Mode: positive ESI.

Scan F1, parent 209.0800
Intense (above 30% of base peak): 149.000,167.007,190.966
Best ion formula, uncertain: C11H13O4+. Some main peaks are unassigned, so the spectrum may be mixed. Retention 29.2 min.

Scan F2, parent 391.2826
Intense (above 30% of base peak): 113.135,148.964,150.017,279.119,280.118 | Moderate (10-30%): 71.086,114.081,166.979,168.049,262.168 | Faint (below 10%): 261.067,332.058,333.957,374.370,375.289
Best ion formula, uncertain: C24H39O4+. Some main peaks are unassigned, so the spectrum may be mixed. Retention 29.3 min.

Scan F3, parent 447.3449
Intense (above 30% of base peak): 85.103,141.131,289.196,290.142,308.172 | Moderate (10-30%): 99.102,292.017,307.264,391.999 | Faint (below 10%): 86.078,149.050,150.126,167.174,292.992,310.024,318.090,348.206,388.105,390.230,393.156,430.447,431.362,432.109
Best ion formula, uncertain: C28H47O4+. Some main peaks are unassigned, so the spectrum may be mixed. Retention 29.3 min.

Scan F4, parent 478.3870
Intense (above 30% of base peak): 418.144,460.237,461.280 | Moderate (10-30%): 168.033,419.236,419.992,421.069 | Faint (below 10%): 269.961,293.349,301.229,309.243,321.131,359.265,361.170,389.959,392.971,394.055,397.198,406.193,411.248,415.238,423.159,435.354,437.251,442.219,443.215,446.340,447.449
Best ion formula, uncertain: C29H52NO4+. Some main peaks are unassigned, so the spectrum may be mixed. Retention 29.3 min.

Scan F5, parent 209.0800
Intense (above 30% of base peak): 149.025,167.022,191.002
The ion is C11H13O4+. A better scan would help confirm this. Some main peaks are unassigned, so the spectrum may be mixed. Retention 29.4 min.

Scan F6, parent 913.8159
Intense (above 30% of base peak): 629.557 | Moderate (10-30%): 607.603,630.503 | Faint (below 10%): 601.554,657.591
The ion is C57H110NaO6+. A better scan would help confirm this. Retention 29.5 min.

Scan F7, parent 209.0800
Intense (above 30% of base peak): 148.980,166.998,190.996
Best ion formula, uncertain: C11H13O4+. A better scan would help confirm this. Some main peaks are unassigned, so the spectrum may be mixed. Retention 29.7 min.

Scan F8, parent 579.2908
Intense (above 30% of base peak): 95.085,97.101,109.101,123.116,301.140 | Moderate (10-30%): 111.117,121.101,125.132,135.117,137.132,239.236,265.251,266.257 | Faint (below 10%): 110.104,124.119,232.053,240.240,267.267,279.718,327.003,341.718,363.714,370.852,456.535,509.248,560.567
Best ion formula, uncertain: C32H44NaO8+. Another ion of the same compound would help confirm this. (p = 0.60). Retention 29.8 min.
Assigned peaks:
  95.085 = C7H11+
  97.101 = C7H13+
  109.101 = C8H13+
  111.117 = C8H15+
  121.101 = C9H13+
  123.116 = C9H15+
  125.132 = C9H17+
  135.117 = C10H15+
  137.132 = C10H17+
  239.236 = C16H31O+
  265.251 = C18H33O+
  267.267 = C18H35O+
  301.140 = C16H22NaO4+

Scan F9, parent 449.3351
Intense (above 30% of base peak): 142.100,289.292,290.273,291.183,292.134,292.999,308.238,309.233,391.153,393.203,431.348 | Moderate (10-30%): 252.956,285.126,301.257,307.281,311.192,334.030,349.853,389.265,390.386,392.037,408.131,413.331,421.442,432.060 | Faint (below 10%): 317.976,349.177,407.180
Best ion formula, uncertain: C26H45N2O4+. A better scan would help confirm this. Retention 29.9 min.

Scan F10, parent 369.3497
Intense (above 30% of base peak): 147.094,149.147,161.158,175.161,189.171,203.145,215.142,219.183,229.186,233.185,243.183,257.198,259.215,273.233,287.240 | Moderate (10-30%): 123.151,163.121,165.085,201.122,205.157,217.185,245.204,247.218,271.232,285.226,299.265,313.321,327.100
The ion is C27H45+. A better scan would help confirm this. Some main peaks are unassigned, so the spectrum may be mixed. Retention 30.0 min.

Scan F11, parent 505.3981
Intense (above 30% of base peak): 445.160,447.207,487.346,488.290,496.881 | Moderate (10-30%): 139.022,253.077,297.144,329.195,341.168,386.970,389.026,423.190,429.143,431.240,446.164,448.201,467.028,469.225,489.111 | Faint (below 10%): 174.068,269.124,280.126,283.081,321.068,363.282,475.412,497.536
Best ion formula, uncertain: C30H53N2O4+. A better scan would help confirm this. Some main peaks are unassigned, so the spectrum may be mixed. Retention 30.1 min.

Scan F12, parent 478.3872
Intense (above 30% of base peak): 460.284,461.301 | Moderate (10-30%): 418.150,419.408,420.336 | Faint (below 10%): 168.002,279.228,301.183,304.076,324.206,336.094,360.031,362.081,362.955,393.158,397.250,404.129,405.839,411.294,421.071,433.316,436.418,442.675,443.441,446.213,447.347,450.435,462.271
Best ion formula, uncertain: C29H52NO4+. A better scan would help confirm this. Some main peaks are unassigned, so the spectrum may be mixed. Retention 30.1 min.

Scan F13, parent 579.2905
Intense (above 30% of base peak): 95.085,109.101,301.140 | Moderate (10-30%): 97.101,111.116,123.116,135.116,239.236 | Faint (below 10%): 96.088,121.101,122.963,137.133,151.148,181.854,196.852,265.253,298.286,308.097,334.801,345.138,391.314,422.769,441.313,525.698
Best ion formula, uncertain: C32H44NaO8+. (p = 0.59). Retention 30.3 min.
Assigned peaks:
  95.085 = C7H11+
  97.101 = C7H13+
  109.101 = C8H13+
  111.116 = C8H15+
  121.101 = C9H13+
  123.116 = C9H15+
  135.116 = C10H15+
  137.133 = C10H17+
  151.148 = C11H19+
  239.236 = C16H31O+
  265.253 = C18H33O+
  301.140 = C16H22NaO4+

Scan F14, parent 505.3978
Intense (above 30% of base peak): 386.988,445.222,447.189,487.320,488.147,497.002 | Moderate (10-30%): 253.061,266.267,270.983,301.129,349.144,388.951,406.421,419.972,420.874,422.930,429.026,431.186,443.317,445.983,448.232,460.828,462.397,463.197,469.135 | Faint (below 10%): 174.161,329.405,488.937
Best ion formula, uncertain: C30H53N2O4+. A better scan would help confirm this. Some main peaks are unassigned, so the spectrum may be mixed. Retention 30.6 min.

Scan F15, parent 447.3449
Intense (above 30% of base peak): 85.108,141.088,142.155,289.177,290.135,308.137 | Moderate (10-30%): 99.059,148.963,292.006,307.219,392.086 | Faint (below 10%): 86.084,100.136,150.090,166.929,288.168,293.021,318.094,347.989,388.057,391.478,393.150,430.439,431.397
Best ion formula, uncertain: C28H47O4+. A better scan would help confirm this. Some main peaks are unassigned, so the spectrum may be mixed. Retention 30.6 min.

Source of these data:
Source: Homo sapiens
Mass spectrometer: LTQ Velos ETD
Preparation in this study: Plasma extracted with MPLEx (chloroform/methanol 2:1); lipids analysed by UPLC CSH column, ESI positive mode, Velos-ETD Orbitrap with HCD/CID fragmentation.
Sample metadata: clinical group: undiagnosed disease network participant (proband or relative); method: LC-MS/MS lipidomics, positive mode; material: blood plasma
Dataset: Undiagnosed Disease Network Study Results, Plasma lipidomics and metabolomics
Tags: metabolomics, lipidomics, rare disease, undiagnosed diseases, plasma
